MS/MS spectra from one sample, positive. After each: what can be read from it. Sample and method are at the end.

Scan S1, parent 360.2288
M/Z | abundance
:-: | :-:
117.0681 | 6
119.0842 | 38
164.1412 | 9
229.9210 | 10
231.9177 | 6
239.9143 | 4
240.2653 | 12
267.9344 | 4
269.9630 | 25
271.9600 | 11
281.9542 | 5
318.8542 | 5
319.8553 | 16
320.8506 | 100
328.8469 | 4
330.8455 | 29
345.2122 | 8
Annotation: Low-mass fragments fit 164.1412 C11H18N+, 119.0842 C9H11+. It comes off at 17.5 min.

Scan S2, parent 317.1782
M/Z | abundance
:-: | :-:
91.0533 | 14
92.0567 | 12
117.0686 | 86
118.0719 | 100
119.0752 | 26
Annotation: Low-mass fragments fit 117.0686 C9H9+, 91.0533 C7H7+. It comes off at 17.6 min.

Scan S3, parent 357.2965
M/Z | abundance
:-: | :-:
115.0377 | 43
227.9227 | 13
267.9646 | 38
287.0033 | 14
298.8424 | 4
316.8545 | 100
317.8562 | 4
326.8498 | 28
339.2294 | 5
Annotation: Ion formula probably C21H41O4+. Some main peaks are unassigned, so the spectrum may be mixed. It comes off at 17.7 min.

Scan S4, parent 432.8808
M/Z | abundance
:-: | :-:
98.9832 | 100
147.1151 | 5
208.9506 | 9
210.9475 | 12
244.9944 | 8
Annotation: Reads as inorganic or metal-containing ion. It comes off at 17.8 min.

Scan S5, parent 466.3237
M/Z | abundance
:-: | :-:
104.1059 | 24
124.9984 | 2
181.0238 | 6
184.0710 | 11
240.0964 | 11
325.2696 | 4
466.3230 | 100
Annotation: Ion C23H49NO6P+, likely [M+H]+ of C23H48NO6P; structure open. Class: Glycerophospholipids. It comes off at 17.8 min.
Peaks:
- 466.3230 = precursor
- 325.2696 = C20H37O3+ loss of C3H12NO3P
- 240.0964 = C8H19NO5P+
- 184.0710 = C5H15NO4P+
- 181.0238 = C5H10O5P+
- 124.9984 = C2H6O4P+
- 104.1059 = C5H14NO+

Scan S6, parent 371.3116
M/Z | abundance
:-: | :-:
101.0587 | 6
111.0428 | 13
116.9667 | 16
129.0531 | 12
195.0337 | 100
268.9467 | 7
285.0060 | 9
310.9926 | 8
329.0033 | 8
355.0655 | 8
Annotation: Ion formula C22H43O4+; adduct and structure open. Some main peaks are unassigned, so the spectrum may be mixed. It comes off at 18.0 min.

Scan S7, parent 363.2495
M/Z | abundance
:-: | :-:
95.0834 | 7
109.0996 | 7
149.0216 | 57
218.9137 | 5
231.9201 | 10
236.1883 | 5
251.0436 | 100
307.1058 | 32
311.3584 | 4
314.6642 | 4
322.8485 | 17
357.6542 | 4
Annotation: Ion formula C22H35O4+; adduct and structure open. A better scan would help confirm this. Some main peaks are unassigned, so the spectrum may be mixed. It comes off at 18.1 min.

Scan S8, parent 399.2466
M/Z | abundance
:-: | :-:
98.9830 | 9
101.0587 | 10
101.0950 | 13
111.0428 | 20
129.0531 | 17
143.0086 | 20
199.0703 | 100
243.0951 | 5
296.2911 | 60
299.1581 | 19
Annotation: [M+H]+ of C18H39O7P; probably Tri(butoxyethyl)phosphate, CCCCOCCOP(=O)(OCCOCCCC)OCCOCCCC or a near isomer. Class: Organic phosphoric acids and derivatives. It comes off at 18.1 min.
Ranked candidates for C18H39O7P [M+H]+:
- Tri(butoxyethyl)phosphate, CCCCOCCOP(=O)(OCCOCCCC)OCCOCCCC, p=44%
- none of these, p=56%
Peaks:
- 299.1581 = C12H28O6P+ loss of C6H12O
- 199.0703 = C6H16O5P+
- 143.0086 = C2H8O5P+
- 129.0531 = C6H9O3+
- 111.0428 = C6H7O2+
- 101.0950 = C6H13O+
- 101.0587 = C5H9O2+
- 98.9830 = H4O4P+

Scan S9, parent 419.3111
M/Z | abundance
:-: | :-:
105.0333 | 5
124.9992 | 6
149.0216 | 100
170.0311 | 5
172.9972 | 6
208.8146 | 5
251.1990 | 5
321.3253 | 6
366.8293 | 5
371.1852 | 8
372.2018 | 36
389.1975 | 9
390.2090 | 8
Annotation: Ion C26H43O4+, likely [M+H]+ of C26H42O4; structure open. Class: Benzene and substituted derivatives. A better scan would help confirm this. It comes off at 18.2 min.
Ranked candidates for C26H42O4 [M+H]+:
- Diisononyl phthalate, CC(C)CCCCCCOC(=O)c1ccccc1C(=O)OCCCCCCC(C)C, p=11%
- Octyl decyl phthalate, CCCCCCCCCCOC(=O)c1ccccc1C(=O)OCCCCCCCC, p=3%
- none of these, p=86%
Peaks:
- 149.0216 = C8H5O3+
- 105.0333 = C7H5O+

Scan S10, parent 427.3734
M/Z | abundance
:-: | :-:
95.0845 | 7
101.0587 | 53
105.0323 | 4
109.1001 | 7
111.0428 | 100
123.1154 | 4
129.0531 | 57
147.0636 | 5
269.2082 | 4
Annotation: Ion C26H51O4+, likely [M+H]+ of C26H50O4; structure open. Class: Fatty Acyls. It comes off at 18.2 min.
Ranked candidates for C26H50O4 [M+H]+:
- bis(8-methylnonyl) hexanedioate, CC(C)CCCCCCCOC(=O)CCCCC(=O)OCCCCCCCC(C)C, p=21%
- didecyl hexanedioate, CCCCCCCCCCOC(=O)CCCCC(=O)OCCCCCCCCCC, p=8%
- bis(5-methyl-2-propan-2-ylhexyl) hexanedioate, CC(C)CCC(COC(=O)CCCCC(=O)OCC(CCC(C)C)C(C)C)C(C)C, p=3%
- none of these, p=68%
Peaks:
- 269.2082 = C16H29O3+ loss of C10H22O
- 147.0636 = C6H11O4+
- 129.0531 = C6H9O3+
- 123.1154 = C9H15+
- 111.0428 = C6H7O2+
- 109.1001 = C8H13+
- 105.0323 = C7H5O+
- 101.0587 = C5H9O2+
- 95.0845 = C7H11+

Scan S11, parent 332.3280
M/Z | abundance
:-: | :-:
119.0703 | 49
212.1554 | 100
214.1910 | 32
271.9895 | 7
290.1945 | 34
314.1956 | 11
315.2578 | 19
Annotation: Ion formula C23H42N+; adduct and structure open. A better scan would help confirm this. Some main peaks are unassigned, so the spectrum may be mixed. It comes off at 18.5 min.

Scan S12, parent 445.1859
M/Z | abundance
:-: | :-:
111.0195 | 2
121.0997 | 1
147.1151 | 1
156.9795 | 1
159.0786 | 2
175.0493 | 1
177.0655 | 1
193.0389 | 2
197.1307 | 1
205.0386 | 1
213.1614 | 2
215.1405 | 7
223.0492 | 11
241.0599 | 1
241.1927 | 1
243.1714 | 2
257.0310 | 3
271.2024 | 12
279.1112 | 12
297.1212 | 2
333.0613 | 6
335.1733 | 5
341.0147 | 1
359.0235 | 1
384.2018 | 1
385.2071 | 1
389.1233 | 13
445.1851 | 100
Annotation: Ranked ion formulas (unconfirmed): C21H35O6P2+, score 0.22. Precursor loses C4H8 to 389.1233. Low-mass fragments fit 147.1151 C11H15+, 121.0997 C9H13+. It comes off at 18.5 min.

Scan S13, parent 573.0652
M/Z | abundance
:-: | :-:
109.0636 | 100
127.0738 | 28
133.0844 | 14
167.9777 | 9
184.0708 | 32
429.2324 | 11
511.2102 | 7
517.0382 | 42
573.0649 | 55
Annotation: Low-mass fragments fit 133.0844 C6H13O3+, 127.0738 C7H11O2+, 109.0636 C7H9O+. It comes off at 18.8 min.

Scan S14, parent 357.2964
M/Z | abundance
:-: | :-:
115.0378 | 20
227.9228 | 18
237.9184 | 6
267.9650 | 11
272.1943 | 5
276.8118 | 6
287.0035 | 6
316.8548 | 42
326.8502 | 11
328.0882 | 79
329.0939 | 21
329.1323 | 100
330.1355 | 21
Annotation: Ion C21H41O4+, likely [M+H]+ of C21H40O4; structure open. Some main peaks are unassigned, so the spectrum may be mixed. It comes off at 18.9 min.

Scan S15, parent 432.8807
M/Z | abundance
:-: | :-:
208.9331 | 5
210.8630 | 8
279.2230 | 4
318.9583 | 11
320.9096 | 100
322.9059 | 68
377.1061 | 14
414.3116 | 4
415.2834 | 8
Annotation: Reads as inorganic or metal-containing ion. It comes off at 18.9 min.

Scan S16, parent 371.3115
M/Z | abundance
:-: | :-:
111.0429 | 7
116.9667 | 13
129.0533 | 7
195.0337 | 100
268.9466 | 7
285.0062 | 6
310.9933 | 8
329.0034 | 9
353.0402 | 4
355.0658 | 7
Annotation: Low-mass fragments fit 129.0533 C6H9O3+, 111.0429 C6H7O2+. It comes off at 19.1 min.

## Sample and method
Organism or sample type: Homo sapiens
Instrument: LTQ Orbitrap Velos
Study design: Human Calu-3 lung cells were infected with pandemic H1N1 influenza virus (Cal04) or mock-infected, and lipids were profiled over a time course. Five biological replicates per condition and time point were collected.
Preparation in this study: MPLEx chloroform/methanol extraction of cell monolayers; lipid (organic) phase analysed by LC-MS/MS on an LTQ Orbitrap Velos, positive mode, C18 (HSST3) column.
Strain: Calu-3
Time: 24 h
Extract: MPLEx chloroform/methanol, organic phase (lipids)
Treatment: pandemic H1N1 influenza virus (Cal04)
Material: cultured lung cells, lipid extract
Method: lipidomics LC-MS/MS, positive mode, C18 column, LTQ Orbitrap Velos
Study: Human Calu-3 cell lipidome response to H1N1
